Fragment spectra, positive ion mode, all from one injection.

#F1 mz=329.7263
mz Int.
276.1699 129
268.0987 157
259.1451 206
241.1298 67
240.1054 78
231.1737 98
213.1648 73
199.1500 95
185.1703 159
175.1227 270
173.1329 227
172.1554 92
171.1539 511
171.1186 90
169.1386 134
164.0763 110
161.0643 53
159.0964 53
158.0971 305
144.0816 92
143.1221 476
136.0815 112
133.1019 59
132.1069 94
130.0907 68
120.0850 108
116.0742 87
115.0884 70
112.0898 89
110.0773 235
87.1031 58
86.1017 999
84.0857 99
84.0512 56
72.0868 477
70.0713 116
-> Low-mass fragments fit 115.0884 C5H11N2O+. RT = 3.2 min

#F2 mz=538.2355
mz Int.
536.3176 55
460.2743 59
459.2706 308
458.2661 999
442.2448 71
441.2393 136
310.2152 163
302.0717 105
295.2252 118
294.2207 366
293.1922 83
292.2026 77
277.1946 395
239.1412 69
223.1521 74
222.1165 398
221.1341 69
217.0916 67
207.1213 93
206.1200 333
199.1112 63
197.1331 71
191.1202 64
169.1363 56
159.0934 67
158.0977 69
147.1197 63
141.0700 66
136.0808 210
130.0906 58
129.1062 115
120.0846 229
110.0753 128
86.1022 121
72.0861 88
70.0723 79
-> Precursor loses HPO3 to 458.2661. Low-mass fragments fit 158.0977 C11H12N+. RT = 3.2 min

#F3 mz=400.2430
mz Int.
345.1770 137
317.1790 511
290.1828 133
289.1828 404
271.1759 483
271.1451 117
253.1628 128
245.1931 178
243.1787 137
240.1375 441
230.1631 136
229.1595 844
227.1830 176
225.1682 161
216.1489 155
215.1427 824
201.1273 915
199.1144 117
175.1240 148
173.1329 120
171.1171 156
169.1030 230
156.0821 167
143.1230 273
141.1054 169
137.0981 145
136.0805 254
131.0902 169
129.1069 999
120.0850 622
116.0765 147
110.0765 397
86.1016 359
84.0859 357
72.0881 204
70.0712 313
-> Low-mass fragments fit 169.1030 C13H13+, 156.0821 C11H10N+, 137.0981 C9H13O+. RT = 3.3 min

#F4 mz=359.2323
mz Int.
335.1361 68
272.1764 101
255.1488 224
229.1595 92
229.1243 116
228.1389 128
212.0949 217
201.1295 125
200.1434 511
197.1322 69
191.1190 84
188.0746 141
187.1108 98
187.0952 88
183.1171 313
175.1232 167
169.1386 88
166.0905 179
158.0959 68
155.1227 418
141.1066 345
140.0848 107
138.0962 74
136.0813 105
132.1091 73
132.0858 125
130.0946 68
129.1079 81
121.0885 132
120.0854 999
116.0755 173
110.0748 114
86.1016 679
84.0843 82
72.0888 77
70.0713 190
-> Ion formula probably C16H31N4O5+. A better scan would help confirm this. RT = 3.3 min

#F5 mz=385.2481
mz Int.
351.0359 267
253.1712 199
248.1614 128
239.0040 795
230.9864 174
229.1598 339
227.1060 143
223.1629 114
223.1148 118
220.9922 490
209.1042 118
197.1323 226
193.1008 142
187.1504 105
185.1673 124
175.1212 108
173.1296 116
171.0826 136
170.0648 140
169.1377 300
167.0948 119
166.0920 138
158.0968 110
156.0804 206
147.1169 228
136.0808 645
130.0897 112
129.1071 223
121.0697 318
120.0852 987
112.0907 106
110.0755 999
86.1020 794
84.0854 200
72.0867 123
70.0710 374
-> Ion formula probably C18H33N4O5+. A better scan would help confirm this. Much of the strong signal is not assigned to this ion. RT = 3.3 min

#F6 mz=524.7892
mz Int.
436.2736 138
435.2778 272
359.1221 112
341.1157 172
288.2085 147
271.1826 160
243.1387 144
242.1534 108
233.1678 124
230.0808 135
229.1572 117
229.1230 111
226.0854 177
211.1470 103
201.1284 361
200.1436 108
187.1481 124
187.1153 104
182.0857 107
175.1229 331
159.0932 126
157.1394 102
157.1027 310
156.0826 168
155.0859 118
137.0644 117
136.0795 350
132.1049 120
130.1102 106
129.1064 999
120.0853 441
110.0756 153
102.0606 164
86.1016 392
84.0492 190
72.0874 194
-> Low-mass fragments fit 157.1027 C12H13+, 156.0826 C11H10N+. RT = 3.6 min

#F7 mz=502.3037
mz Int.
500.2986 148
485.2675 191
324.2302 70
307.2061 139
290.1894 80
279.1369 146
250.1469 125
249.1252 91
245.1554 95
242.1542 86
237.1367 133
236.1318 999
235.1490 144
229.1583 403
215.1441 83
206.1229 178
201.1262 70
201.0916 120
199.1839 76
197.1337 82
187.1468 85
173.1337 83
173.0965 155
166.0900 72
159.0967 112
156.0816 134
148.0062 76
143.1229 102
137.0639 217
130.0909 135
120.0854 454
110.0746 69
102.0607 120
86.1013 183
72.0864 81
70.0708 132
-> Low-mass fragments fit 173.1337 C13H17+, 156.0816 C11H10N+. RT = 3.6 min

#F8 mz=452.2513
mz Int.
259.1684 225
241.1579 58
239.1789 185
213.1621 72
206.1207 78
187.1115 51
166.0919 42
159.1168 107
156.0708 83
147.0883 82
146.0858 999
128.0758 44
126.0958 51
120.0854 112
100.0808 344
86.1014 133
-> Ion formula probably C20H38NO10+. This spectrum alone may not be enough to confirm it. Much of the strong signal is not assigned to this ion. RT = 3.6 min

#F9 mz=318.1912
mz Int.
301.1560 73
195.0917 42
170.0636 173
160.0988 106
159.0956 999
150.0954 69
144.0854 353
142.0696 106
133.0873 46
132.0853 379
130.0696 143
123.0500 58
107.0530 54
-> Ion formula probably C15H28NO6+. This spectrum alone may not be enough to confirm it. Much of the strong signal is not assigned to this ion. RT = 3.7 min

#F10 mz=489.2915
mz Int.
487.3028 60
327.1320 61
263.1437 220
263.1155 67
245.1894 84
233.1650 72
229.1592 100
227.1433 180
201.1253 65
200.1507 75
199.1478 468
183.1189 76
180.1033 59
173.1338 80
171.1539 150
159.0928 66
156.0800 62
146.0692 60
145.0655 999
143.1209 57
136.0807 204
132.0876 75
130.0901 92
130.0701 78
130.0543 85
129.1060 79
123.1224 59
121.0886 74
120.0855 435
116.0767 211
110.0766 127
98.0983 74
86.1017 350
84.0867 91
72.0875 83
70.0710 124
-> Low-mass fragments fit 173.1338 C13H17+, 98.0983 C6H12N+. RT = 3.7 min

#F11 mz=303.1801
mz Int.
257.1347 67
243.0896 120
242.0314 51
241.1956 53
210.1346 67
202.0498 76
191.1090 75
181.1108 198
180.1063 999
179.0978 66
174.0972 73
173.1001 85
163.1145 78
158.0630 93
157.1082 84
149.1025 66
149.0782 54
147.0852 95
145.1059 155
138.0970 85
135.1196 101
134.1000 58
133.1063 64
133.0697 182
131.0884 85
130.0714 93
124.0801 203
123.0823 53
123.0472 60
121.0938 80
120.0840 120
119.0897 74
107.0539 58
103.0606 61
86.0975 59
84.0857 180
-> Low-mass fragments fit 123.0823 C8H11O+, 86.0975 C5H12N+. RT = 3.8 min

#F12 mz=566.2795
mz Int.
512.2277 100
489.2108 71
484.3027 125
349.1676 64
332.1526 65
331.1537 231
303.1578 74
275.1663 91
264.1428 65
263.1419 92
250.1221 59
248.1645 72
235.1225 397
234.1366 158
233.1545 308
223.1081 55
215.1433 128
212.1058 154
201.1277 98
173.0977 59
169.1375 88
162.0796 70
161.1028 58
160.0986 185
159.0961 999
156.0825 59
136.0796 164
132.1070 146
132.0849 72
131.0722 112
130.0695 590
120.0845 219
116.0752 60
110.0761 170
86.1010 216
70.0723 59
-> Low-mass fragments fit 156.0825 C11H10N+. RT = 3.9 min

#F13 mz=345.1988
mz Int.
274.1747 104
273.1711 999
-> Formula candidates: C20H29N2OS+ (score 0.11, explains 78%). RT = 4.1 min

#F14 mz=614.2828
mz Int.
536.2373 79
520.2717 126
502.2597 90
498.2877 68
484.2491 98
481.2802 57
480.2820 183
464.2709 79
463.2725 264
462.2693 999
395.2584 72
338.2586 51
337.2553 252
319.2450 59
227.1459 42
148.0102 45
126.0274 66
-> Ion formula probably C26H49N2O10S2+. The selected precursor is its M+1 isotope peak. Confidence 0.73. RT = 4.1 min

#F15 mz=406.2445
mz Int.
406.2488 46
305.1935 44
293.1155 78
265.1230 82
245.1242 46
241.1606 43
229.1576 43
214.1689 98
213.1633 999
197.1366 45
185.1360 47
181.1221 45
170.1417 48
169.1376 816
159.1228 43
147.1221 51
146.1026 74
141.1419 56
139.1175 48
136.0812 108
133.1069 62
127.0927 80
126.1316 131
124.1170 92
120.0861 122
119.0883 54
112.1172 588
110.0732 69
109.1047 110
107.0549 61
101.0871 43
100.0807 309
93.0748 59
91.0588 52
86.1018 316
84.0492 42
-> Ion formula probably C17H37NNaO8+. Another ion of the same compound would help confirm this. Much of the strong signal is not assigned to this ion. RT = 4.2 min

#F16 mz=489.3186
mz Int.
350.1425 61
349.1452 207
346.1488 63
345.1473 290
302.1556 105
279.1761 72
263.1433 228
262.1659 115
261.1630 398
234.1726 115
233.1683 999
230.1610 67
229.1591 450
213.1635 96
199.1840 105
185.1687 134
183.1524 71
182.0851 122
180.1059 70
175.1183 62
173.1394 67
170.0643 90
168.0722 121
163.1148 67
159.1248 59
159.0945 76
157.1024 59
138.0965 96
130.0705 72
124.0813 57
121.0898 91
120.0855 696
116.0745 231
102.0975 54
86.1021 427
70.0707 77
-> Low-mass fragments fit 173.1394 C7H17N4O+, 157.1024 C12H13+. RT = 4.2 min

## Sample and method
Source: Mus musculus
Acquired on: impact
Sample metadata: extract: 50% methanol; infection phase: post; latitude and longitude as deposited: 32.84 N, 117.26 W; material: feces; treatment: uninfected control; method: LC-MS C18 positive ESI, maXis Impact; time: day 21 post-infection; health: healthy
Accession: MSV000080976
